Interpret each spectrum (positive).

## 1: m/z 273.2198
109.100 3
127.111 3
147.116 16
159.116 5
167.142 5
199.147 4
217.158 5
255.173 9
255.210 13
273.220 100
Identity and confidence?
By mass alone: 167.142 C11H19O+, 159.116 C12H15+, 147.116 C11H15+, 127.111 C8H15O+, 109.100 C8H13+. Retention 14.9 min.

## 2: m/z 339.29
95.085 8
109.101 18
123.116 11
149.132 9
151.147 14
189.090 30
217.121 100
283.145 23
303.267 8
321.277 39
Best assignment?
By mass alone: 151.147 C11H19+, 149.132 C11H17+, 123.116 C9H15+, 109.101 C8H13+, 95.085 C7H11+. Retention 15.2 min.

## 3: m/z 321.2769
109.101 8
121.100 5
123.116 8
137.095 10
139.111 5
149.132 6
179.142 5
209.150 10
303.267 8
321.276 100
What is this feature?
By mass alone: 149.132 C11H17+, 139.111 C9H15O+, 137.095 C9H13O+, 123.116 C9H15+, 121.100 C9H13+, 109.101 C8H13+. Retention 15.3 min.

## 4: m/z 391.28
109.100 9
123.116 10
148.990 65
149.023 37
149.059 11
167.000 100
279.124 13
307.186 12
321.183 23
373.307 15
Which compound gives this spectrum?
By mass alone: 123.116 C9H15+, 109.100 C8H13+. Retention 15.5 min.

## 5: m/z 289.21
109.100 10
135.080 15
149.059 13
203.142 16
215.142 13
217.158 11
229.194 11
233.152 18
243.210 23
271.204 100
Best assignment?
By mass alone: 109.100 C8H13+. Retention 15.6 min.

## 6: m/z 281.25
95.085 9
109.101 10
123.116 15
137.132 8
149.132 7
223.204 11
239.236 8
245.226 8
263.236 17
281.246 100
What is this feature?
Not annotated. Retention 15.6 min.

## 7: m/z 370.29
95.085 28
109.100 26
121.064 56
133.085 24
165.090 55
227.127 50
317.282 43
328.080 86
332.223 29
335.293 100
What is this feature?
By mass alone: 133.085 C6H13O3+, 109.100 C8H13+, 95.085 C7H11+. Commonly read as 133.085 (polyethylene glycol unit), though other structures fit. Retention 15.7 min.

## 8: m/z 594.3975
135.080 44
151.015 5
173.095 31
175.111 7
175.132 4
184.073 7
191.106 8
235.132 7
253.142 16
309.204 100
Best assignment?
By mass alone: 135.080 C9H11O+. Retention 15.8 min.

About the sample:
Source: Homo sapiens
Acquired on: LTQ Orbitrap Velos
Study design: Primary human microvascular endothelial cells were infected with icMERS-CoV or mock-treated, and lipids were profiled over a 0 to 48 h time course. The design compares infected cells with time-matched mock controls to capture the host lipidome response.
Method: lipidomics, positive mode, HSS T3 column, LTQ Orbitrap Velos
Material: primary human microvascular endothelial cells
Extract: MPLEx chloroform phase (lipids)
Treatment: mock infection
Time: 12 h
Data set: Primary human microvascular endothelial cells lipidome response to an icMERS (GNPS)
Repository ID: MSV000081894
